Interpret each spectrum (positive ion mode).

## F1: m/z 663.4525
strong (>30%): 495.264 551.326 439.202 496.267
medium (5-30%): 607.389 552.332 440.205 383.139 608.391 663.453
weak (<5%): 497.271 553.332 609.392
Best ion formula, uncertain: C42H64O4P+. Another ion of the same compound would help confirm this. RT = 10.3 min

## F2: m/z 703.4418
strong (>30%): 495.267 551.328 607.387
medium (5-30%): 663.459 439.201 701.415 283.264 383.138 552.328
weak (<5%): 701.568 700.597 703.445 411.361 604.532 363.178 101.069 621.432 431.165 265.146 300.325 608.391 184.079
Best ion formula, uncertain: C42H65NaO5P+. (p = 0.87). RT = 10.3 min.
Peak formulas, by exact mass: 283.264: C18H35O2+; 383.138: C20H25NaO4P+; 439.201: C24H33NaO4P+; 703.445: C42H65NaO5P+ precursor

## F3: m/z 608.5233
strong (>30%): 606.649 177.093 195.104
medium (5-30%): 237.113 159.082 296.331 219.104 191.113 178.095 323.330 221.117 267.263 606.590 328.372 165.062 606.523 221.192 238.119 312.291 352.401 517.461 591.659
Best ion formula, uncertain: C37H70NO5+. (p = 0.60). RT = 9.9 min.
Peak formulas, by exact mass: 159.082: C11H11O+; 177.093: C11H13O2+; 195.104: C11H15O3+; 219.104: C13H15O3+; 221.117: C13H17O3+; 221.192: C15H25O+; 237.113: C13H17O4+; 296.331: C20H42N+; 312.291: C19H38NO2+; 323.330: C22H43O+; 517.461: C34H61O3+ (loss of C3H9NO2)

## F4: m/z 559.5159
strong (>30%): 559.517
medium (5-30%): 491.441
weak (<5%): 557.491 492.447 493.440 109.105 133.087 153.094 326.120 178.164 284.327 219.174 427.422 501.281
The ion is C34H68N2NaO2+. Another ion of the same compound would help confirm this. RT = 10.5 min

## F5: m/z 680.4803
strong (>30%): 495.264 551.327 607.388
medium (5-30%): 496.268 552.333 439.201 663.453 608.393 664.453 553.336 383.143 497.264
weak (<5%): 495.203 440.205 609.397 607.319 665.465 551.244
Best ion formula, uncertain: C42H67NO4P+. This scan alone may not settle the call. RT = 10.3 min

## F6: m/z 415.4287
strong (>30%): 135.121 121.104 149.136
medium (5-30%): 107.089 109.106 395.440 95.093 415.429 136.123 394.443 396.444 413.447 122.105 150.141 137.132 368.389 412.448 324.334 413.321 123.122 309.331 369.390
Best ion formula, uncertain: C30H55+. May be an in-source fragment. Some main peaks are unassigned, so the spectrum may be mixed. RT = 9.6 min

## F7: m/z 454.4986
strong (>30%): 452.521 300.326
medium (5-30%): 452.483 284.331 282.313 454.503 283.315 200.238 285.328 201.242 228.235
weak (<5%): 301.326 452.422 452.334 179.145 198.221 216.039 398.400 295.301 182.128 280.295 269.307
Best ion formula, uncertain: C30H64NO+. This scan alone may not settle the call. RT = 10.6 min

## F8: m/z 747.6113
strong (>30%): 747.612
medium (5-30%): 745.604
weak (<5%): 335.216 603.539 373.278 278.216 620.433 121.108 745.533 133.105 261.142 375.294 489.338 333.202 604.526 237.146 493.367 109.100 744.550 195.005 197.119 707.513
Best ion formula, uncertain: C44H84NaO7+. Another ion of the same compound would help confirm this. RT = 10.1 min

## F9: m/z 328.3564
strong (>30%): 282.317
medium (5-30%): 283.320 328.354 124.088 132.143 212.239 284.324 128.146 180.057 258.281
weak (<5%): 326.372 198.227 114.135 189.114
Best ion formula, uncertain: C21H46NO+. (p = 0.84). RT = 10.1 min.
Peak formulas, by exact mass: 212.239: C14H30N+; 258.281: C16H36NO+ (loss of C5H10); 282.317: C19H40N+ (loss of C2H6O)

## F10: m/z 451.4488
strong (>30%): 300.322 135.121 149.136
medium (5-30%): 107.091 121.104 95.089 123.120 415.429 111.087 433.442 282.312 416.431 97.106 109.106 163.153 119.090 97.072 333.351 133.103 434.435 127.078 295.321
Best ion formula, uncertain: C30H59O2+. This scan alone may not settle the call. Some main peaks are unassigned, so the spectrum may be mixed. RT = 9.6 min

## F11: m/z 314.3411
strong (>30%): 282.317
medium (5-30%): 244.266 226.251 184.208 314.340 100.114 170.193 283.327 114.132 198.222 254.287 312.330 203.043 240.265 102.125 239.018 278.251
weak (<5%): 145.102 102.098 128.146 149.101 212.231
Best ion formula, uncertain: C20H44NO+. This scan alone may not settle the call. (p = 0.79). RT = 9.8 min.
Peak formulas, by exact mass: 184.208: C12H26N+; 198.222: C13H28N+; 244.266: C15H34NO+ (loss of C5H10); 254.287: C17H36N+ (loss of C3H8O); 282.317: C19H40N+ (loss of CH4O); 314.340: C20H44NO+ precursor

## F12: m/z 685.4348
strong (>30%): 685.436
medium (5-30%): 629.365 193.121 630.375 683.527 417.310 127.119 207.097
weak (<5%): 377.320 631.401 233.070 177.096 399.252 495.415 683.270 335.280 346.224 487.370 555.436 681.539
Best ion formula, uncertain: C42H63NaO4P+. Another ion of the same compound would help confirm this. RT = 9.9 min

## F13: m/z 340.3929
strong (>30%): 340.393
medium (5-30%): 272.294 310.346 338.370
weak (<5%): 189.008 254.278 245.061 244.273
Best ion formula, uncertain: C23H50N+. This scan alone may not settle the call. RT = 10.7 min

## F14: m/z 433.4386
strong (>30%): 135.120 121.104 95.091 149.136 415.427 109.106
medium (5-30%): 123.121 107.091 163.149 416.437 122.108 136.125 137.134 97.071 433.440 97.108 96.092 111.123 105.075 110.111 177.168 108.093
Best ion formula, uncertain: C30H57O+. Some main peaks are unassigned, so the spectrum may be mixed. RT = 9.6 min

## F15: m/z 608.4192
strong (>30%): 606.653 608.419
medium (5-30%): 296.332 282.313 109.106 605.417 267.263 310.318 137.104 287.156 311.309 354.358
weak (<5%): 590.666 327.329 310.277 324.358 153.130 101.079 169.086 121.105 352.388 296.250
Best ion formula, uncertain: C36H60NNaO3P+. Another ion of the same compound would help confirm this. RT = 9.7 min

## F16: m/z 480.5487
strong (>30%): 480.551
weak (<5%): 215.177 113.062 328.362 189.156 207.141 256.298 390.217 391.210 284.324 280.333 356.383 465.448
Best ion formula, uncertain: C33H70N+. This scan alone may not settle the call. RT = 10.2 min

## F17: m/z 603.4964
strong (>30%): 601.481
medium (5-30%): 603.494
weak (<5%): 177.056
Best ion formula, uncertain: C38H67O5+. This scan alone may not settle the call. RT = 10.1 min

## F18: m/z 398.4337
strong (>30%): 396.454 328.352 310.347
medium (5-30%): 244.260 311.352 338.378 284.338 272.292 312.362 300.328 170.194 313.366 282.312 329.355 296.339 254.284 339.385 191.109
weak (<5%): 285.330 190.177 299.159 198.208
Best ion formula, uncertain: C26H56NO+. This scan alone may not settle the call. Some main peaks are unassigned, so the spectrum may be mixed. RT = 9.9 min

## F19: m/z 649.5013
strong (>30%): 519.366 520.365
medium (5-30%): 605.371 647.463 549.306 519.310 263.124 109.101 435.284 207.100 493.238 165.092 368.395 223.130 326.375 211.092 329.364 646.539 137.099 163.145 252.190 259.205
Best ion formula, uncertain: C37H70NaO7+. This scan alone may not settle the call. (p = 0.74). RT = 9.5 min.
Peak formulas, by exact mass: 109.101: C8H13+; 165.092: C10H13O2+; 207.100: C10H16NaO3+; 259.205: C16H28NaO+; 519.366: C29H52NaO6+

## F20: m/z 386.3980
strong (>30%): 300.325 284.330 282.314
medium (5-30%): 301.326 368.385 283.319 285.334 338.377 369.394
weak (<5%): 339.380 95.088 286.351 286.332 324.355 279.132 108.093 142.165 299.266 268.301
Best ion formula, uncertain: C24H52NO2+. Another ion of the same compound would help confirm this. RT = 9.4 min

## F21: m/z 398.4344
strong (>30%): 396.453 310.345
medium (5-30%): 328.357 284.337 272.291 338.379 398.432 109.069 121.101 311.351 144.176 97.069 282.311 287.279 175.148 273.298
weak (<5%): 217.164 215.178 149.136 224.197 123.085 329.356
Best ion formula, uncertain: C26H56NO+. This scan alone may not settle the call. Some main peaks are unassigned, so the spectrum may be mixed. RT = 9.6 min

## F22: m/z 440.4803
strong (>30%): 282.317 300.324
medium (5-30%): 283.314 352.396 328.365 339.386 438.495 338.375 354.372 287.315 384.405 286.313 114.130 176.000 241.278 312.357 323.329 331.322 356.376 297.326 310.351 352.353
The ion is C29H62NO+. This scan alone may not settle the call. (p = 0.97). RT = 10.6 min.
Peak formulas, by exact mass: 282.317: C19H40N+; 286.313: C18H40NO+; 352.396: C24H50N+ (loss of C5H12O)

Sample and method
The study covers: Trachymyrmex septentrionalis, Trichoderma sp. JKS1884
Acquired on: maXis
Extract: dichloromethane:methanol 2:1
Time: day 4
Treatment: untreated (dry)
Material: fungus garden
Title: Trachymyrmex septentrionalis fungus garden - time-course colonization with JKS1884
